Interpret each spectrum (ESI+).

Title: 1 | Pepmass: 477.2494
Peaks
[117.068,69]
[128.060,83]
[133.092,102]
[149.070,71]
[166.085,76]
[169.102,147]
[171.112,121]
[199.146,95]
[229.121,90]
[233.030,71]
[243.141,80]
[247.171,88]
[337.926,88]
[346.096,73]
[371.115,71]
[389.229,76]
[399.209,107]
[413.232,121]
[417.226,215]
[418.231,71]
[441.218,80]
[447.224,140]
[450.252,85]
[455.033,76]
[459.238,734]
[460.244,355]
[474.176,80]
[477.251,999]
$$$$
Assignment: Tentative composition C26H37O8+. This scan alone may not settle the call. Elutes at 198 s.
Assigned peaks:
- m/z 229.121 C15H17O2+
- m/z 233.030 C8H9O8+
- m/z 389.229 C23H33O5+
- m/z 413.232 C25H33O5+
- m/z 417.226 C24H33O6+
- m/z 459.238 C26H35O7+
- m/z 477.251 C26H37O8+ precursor
Possible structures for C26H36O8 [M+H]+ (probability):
- Terreustoxin A, C=C1CC2C3(C)CCC(=O)C(C)(C)C3C(O)C(O)C2(C)C2C(=O)OC(C)(C(=O)OC)C(=O)C12C (13%)
- something else (87%)

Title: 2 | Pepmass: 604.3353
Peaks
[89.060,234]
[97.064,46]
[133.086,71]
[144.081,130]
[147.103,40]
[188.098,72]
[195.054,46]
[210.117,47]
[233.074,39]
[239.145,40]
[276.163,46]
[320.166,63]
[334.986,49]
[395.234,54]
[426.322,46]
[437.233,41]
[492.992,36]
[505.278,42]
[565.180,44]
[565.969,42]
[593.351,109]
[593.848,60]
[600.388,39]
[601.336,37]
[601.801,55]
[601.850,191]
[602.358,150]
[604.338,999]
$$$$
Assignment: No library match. Formula: undetermined. By mass alone: 144.081 C10H10N+, 133.086 C6H13O3+, 89.060 C4H9O2+. Elutes at 213 s.

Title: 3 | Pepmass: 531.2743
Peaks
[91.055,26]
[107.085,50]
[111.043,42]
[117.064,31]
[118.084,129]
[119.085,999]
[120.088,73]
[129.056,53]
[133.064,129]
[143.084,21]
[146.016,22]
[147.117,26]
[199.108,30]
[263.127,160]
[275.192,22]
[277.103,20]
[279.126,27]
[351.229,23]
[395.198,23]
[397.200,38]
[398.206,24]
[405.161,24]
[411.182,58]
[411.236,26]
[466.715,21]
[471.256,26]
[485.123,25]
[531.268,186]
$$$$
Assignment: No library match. Formula: undetermined. By mass alone: 119.085 C9H11+, 107.085 C8H11+. Elutes at 309 s.

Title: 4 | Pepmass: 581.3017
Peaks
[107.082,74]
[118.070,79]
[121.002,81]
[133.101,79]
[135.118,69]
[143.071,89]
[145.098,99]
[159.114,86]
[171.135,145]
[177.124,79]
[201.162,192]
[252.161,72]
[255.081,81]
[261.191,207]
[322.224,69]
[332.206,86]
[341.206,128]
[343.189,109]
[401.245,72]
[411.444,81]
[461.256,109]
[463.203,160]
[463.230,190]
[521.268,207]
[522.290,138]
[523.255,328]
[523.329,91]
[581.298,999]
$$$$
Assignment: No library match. Formula: undetermined. By mass alone: 143.071 C7H11O3+, 133.101 C10H13+. Elutes at 330 s.

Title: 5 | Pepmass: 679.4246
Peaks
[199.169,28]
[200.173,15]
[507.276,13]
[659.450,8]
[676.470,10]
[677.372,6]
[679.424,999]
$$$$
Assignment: [M+Na]+ of C32H64O13, probably CCCCCCCCCC(=O)OCCOCCOCCOCCOCCOCCOCCOCCOCCOCCOCCO. Class: Fatty Acyls. This ion alone may not settle the call. Elutes at 336 s.
Assigned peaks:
- m/z 199.169 C12H23O2+ (piece *CCOC(=O)CCCCCCCCC)
- m/z 507.276 C22H44NaO11+
- m/z 679.424 C32H64NaO13+ precursor

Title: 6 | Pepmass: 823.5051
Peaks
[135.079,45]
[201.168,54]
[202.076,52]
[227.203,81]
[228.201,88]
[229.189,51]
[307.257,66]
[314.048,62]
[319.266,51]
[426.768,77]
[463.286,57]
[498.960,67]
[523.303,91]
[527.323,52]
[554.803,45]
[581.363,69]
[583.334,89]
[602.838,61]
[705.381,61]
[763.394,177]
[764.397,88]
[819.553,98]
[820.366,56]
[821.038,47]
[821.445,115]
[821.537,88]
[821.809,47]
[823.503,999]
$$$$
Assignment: Tentative composition C39H76NaO16+. This ion alone may not settle the call. Elutes at 393 s.

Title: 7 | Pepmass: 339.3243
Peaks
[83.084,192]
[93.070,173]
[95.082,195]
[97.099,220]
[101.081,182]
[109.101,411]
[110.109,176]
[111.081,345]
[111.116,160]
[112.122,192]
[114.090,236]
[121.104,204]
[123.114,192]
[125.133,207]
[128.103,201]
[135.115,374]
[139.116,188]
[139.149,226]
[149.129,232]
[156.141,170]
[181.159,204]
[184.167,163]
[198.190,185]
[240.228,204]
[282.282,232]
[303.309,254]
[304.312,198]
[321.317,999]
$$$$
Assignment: Tentative composition C22H43O2+. Elutes at 503 s.

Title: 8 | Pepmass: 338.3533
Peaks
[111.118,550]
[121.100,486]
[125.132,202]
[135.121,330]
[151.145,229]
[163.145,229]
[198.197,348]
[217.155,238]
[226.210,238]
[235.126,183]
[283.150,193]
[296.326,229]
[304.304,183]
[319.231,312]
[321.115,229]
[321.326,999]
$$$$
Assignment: Tentative composition C21H44N3+. Elutes at 554 s.

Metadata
Source: Homo sapiens
MS platform: maXis
Study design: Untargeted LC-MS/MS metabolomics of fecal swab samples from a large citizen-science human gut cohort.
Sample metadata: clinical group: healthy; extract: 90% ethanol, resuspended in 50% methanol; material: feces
Dataset: AmericanGut3K dataset
MassIVE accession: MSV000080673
